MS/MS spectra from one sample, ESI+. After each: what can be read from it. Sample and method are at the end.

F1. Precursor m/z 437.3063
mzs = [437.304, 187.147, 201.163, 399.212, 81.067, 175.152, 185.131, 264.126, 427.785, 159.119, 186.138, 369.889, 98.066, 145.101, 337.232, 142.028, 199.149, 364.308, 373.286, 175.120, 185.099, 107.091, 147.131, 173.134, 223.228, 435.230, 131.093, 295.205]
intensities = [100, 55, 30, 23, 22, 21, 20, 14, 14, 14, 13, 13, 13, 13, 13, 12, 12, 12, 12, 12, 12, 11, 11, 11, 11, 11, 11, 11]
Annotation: Ion formula probably C29H41O3+. tR 5.5 min.

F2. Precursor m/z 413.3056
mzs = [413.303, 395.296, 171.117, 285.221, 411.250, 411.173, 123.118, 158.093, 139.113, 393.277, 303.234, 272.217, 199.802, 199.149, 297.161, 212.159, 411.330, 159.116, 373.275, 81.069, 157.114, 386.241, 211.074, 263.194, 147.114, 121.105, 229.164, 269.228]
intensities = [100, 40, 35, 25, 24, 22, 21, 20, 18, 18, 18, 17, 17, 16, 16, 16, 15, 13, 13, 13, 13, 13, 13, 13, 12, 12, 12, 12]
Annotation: Ion formula C27H41O3+; adduct and structure open. tR 5.5 min.

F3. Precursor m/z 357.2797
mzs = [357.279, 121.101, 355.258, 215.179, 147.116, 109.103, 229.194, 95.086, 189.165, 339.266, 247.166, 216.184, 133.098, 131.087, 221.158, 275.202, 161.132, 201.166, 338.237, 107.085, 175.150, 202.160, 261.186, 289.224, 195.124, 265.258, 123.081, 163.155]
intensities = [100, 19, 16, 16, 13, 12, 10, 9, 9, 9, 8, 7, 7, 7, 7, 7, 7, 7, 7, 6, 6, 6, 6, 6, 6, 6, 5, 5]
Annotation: Ion formula C24H37O2+; adduct and structure open. tR 5.5 min.

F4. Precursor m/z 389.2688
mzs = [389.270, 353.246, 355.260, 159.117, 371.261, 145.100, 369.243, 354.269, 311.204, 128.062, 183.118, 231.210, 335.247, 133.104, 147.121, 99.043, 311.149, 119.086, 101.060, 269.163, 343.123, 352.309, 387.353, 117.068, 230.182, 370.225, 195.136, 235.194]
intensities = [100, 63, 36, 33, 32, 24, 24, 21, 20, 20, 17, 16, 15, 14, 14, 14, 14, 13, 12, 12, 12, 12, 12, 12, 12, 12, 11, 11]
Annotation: Ion formula C24H37O4+; adduct and structure open. tR 5.5 min.

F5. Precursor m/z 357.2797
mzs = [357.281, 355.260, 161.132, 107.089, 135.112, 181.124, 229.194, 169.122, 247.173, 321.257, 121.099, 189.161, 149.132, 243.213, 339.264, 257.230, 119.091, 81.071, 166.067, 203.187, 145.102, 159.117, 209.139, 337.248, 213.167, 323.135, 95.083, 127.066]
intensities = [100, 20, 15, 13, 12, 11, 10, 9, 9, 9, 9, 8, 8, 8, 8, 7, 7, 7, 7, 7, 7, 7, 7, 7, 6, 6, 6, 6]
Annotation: Ion formula probably C24H37O2+. tR 5.5 min.

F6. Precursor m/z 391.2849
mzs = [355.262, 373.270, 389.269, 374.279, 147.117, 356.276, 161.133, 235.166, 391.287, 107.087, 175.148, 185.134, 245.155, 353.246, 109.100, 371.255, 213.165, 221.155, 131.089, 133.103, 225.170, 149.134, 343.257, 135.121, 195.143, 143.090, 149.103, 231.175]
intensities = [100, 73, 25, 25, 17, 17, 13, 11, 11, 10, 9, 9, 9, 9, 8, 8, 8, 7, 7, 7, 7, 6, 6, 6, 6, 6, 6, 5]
assignment = ["C24H35O2+ loss of 2 H2O", "", "", "", "C11H15+", "", "C12H17+", "", "C24H39O4+ (precursor)", "C8H11+", "C13H19+", "C14H17+", "C16H21O2+", "", "C8H13+", "", "C16H21+", "C14H21O2+", "", "", "", "C11H17+", "", "", "", "", "", "C16H23O+"]
Annotation: Tentatively cholic acid, CC(CCC(=O)O)C1CCC2C3C(O)CC4CC(O)CCC4(C)C3CC(O)C12C or a related isomer (C24H40O5, [M+H-H2O]+). Class: Steroids and steroid derivatives. Confidence 0.56. tR 5.5 min.
Structure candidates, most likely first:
- 0.06 3beta-Hydroxy-11-oxo-5beta-cholan-24-oic Acid, CC(CCC(=O)O)C1CCC2C3CCC4CC(O)CCC4(C)C3C(=O)CC12C as [M+H]+
- 0.04 cholic acid, CC(CCC(=O)O)C1CCC2C3C(O)CC4CC(O)CCC4(C)C3CC(O)C12C as [M+H-H2O]+
- 0.04 3a,7k-chenodeoxy-cholic-acid, CC(CCC(=O)O)C1CCC2C3C(=O)CC4CC(O)CCC4(C)C3CCC12C as [M+H]+
- 0.86 other

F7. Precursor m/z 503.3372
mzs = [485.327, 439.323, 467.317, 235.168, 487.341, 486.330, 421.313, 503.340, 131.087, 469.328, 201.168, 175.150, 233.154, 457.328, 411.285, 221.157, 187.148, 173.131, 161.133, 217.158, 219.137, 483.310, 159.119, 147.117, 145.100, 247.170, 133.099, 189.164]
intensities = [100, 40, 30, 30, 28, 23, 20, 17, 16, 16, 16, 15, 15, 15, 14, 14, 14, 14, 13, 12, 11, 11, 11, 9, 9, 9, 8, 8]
assignment = ["C30H45O5+ loss of H2O", "C29H43O3+ loss of CH2O2 + H2O", "C30H43O4+ loss of 2 H2O", "C15H23O2+", "", "", "C29H41O2+ loss of CH6O4", "", "C10H11+", "", "", "", "C15H21O2+", "C29H45O4+ loss of CH2O2", "", "", "C14H19+", "C13H17+", "C12H17+", "C15H21O+", "C14H19O2+", "", "", "C11H15+", "C11H13+", "C16H23O2+", "", "C14H21+"]
Annotation: Likely formula C30H46O6 ([M+H]+, ion C30H47O6+). Class: Prenol lipids. Confidence 0.86. tR 5.6 min.

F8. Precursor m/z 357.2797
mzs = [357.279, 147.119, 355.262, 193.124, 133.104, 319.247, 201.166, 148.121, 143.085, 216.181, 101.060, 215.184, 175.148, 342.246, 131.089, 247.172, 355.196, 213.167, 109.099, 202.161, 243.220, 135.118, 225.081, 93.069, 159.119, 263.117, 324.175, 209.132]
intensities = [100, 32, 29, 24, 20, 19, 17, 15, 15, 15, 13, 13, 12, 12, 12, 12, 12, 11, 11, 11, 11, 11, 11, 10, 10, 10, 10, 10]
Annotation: Ion formula probably C24H37O2+. tR 5.6 min.

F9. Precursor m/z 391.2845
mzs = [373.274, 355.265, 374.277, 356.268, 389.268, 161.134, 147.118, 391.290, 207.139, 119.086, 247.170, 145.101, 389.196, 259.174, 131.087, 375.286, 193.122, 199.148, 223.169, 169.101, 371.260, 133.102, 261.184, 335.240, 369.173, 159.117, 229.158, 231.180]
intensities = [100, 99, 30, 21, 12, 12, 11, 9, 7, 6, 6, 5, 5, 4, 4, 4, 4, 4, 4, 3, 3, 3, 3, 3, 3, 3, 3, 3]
assignment = ["C24H37O3+ loss of H2O", "C24H35O2+ loss of 2 H2O", "", "", "", "C12H17+", "C11H15+", "", "C13H19O2+", "C9H11+", "C16H23O2+", "C11H13+", "", "", "", "", "", "", "", "", "", "", "", "", "", "", "", ""]
Annotation: Tentatively cholic acid, CC(CCC(=O)O)C1CCC2C3C(O)CC4CC(O)CCC4(C)C3CC(O)C12C or a related isomer (C24H40O5, [M+H-H2O]+). Class: Steroids and steroid derivatives. Confidence 0.59. tR 5.6 min.
Structure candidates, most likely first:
- 0.06 3beta-Hydroxy-11-oxo-5beta-cholan-24-oic Acid, CC(CCC(=O)O)C1CCC2C3CCC4CC(O)CCC4(C)C3C(=O)CC12C as [M+H]+
- 0.04 cholic acid, CC(CCC(=O)O)C1CCC2C3C(O)CC4CC(O)CCC4(C)C3CC(O)C12C as [M+H-H2O]+
- 0.04 3a,7k-chenodeoxy-cholic-acid, CC(CCC(=O)O)C1CCC2C3C(=O)CC4CC(O)CCC4(C)C3CCC12C as [M+H]+
- 0.86 other

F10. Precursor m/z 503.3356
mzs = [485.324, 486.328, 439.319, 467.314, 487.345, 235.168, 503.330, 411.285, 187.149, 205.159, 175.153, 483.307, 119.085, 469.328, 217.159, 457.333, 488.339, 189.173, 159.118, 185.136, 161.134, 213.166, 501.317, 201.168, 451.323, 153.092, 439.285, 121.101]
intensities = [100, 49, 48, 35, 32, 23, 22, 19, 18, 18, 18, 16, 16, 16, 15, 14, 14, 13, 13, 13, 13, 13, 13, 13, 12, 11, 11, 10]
assignment = ["C30H45O5+ loss of H2O", "", "C29H43O3+ loss of CH2O2 + H2O", "C30H43O4+ loss of 2 H2O", "", "C15H23O2+", "", "", "C14H19+", "C14H21O+", "", "", "C9H11+", "", "C15H21O+", "C29H45O4+ loss of CH2O2", "", "", "C12H15+", "", "C12H17+", "", "", "", "", "C9H13O2+", "C28H39O4+ loss of C2H8O2", "C9H13+"]
Annotation: Likely formula C30H46O6 ([M+H]+, ion C30H47O6+). Confidence 0.85. tR 5.6 min.
Structure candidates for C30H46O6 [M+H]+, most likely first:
- 0.16 Medicagenic acid, CC1(C)CCC2(C(=O)O)CCC3(C)C(=CCC4C5(C)CC(O)C(O)C(C)(C(=O)O)C5CCC43C)C2C1
- 0.10 ilexgeninA, CC1CCC2(C(=O)O)CCC3(C)C(=CCC4C5(C)CCC(O)C(C)(C(=O)O)C5CCC43C)C2C1(C)O
- 0.04 CC1CCC2(C(=O)O)CCC3(C)C(=CCC4C5(C)CC(O)C(O)C(C)(C=O)C5CCC43C)C2C1(C)O
- 0.70 other

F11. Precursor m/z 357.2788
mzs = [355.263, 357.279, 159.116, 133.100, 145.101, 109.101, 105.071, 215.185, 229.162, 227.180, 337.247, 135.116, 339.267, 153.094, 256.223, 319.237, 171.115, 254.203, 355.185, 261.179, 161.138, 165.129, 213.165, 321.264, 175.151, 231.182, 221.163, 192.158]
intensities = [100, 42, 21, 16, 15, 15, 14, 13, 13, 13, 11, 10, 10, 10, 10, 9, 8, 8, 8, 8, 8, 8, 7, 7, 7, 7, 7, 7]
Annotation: Ion formula probably C24H37O2+. tR 5.6 min.

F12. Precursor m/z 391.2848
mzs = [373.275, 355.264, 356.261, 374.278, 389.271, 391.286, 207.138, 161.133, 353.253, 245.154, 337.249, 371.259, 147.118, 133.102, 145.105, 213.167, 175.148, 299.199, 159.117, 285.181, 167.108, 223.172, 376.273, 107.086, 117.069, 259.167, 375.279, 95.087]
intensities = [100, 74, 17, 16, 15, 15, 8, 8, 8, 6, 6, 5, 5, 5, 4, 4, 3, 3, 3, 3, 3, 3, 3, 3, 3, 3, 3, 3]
assignment = ["C24H37O3+ loss of H2O", "C24H35O2+ loss of 2 H2O", "", "", "", "C24H39O4+ (precursor)", "C13H19O2+", "C12H17+", "", "C16H21O2+", "", "", "C11H15+", "C10H13+", "", "", "", "", "", "", "", "", "", "", "", "", "", ""]
Annotation: Tentatively cholic acid, CC(CCC(=O)O)C1CCC2C3C(O)CC4CC(O)CCC4(C)C3CC(O)C12C or a related isomer (C24H40O5, [M+H-H2O]+). Class: Steroids and steroid derivatives. Confidence 0.58. tR 5.6 min.
Structure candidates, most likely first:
- 0.06 3beta-Hydroxy-11-oxo-5beta-cholan-24-oic Acid, CC(CCC(=O)O)C1CCC2C3CCC4CC(O)CCC4(C)C3C(=O)CC12C as [M+H]+
- 0.04 cholic acid, CC(CCC(=O)O)C1CCC2C3C(O)CC4CC(O)CCC4(C)C3CC(O)C12C as [M+H-H2O]+
- 0.04 3a,7k-chenodeoxy-cholic-acid, CC(CCC(=O)O)C1CCC2C3C(=O)CC4CC(O)CCC4(C)C3CCC12C as [M+H]+
- 0.86 other

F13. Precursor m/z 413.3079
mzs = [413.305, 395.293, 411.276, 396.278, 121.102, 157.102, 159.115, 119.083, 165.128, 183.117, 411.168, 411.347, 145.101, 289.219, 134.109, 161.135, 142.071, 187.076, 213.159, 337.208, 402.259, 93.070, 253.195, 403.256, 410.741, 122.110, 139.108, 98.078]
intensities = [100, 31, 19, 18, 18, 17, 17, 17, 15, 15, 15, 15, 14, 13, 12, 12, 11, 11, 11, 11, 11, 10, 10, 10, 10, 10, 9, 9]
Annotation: Ion formula C27H41O3+; adduct and structure open. This scan alone may not settle the call. tR 5.6 min.

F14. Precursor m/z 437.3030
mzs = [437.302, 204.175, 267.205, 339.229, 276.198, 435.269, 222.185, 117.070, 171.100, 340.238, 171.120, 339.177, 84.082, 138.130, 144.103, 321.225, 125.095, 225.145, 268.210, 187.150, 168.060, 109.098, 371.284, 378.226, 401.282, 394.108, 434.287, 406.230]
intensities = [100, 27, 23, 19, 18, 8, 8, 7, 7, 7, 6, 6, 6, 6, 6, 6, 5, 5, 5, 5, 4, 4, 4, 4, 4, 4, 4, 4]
assignment = ["C24H41N2O5+ (precursor)", "C14H22N+", "C15H27N2O2+", "C18H31N2O4+ loss of C6H10O", "C17H26NO2+", "", "C14H24NO+", "C9H9+", "", "", "", "", "C5H10N+", "", "C7H14NO2+", "C23H29O+", "C8H13O+", "C8H21N2O5+", "", "C14H19+", "", "", "", "C21H32NO5+ loss of C3H9N", "C24H37N2O3+ loss of 2 H2O", "", "", ""]
Annotation: Ion formula probably C24H41N2O5+. This scan alone may not settle the call. Confidence 0.87. tR 5.6 min.

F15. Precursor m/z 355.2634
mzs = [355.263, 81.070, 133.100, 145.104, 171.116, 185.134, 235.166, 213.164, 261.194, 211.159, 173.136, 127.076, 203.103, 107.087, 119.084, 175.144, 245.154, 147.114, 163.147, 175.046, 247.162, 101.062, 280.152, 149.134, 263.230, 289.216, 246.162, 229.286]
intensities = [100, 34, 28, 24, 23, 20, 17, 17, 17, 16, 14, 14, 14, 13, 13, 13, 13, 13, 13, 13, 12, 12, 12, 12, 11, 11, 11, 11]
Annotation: Ion formula probably C24H35O2+. Possibly formed in the source. tR 5.6 min.

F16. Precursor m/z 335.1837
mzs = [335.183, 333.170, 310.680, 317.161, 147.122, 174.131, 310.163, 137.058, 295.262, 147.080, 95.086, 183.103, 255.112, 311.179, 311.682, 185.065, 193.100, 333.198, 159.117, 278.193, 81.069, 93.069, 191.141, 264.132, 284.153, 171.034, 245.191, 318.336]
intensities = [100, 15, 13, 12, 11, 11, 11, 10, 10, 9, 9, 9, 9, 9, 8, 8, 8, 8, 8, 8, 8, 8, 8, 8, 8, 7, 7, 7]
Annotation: Ion formula probably C19H27O5+. This spectrum alone may not be enough to confirm it. tR 5.6 min.

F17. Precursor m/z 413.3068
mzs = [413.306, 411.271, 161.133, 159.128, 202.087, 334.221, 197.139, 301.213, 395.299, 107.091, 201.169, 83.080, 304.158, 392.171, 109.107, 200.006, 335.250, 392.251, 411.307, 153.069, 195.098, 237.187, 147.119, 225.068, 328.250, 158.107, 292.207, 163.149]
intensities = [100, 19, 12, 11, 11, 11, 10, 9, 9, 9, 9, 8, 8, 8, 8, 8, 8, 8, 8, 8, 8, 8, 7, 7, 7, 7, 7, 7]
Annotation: Ion formula probably C27H41O3+. tR 5.6 min.

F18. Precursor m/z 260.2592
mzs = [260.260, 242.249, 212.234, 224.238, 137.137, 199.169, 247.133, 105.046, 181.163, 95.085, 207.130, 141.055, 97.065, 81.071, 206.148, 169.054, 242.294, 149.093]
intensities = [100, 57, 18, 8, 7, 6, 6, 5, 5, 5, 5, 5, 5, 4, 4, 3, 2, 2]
assignment = ["C15H34NO2+ (precursor)", "C15H32NO+ loss of H2O", "", "C15H30N+ loss of 2 H2O", "", "", "", "", "", "C7H11+", "", "", "C6H9O+", "C6H9+", "", "", "", ""]
Annotation: Ion formula probably C15H34NO2+. Confidence 0.79. tR 5.7 min.

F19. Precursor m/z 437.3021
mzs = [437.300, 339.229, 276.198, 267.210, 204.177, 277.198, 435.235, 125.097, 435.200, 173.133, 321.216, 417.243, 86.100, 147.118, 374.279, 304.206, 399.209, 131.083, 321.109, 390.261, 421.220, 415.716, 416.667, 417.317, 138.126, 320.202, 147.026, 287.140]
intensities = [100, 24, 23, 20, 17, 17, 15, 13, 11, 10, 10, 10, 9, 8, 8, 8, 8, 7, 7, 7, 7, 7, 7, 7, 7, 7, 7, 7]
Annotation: Small ions: 173.133 C13H17+, 147.118 C11H15+. No confident formula. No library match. tR 5.7 min.

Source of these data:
Species: Mus musculus
Instrument: maXis
Treatment: normal chow diet
Extract: ethanol-water (9:1)
Method: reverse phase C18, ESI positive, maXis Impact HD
Strain: FVB
Time: 2-4 months
Health: FVB, CD8ko
Antibiotics: none
Material: feces
Genotype: Cd8a knockout
Dataset: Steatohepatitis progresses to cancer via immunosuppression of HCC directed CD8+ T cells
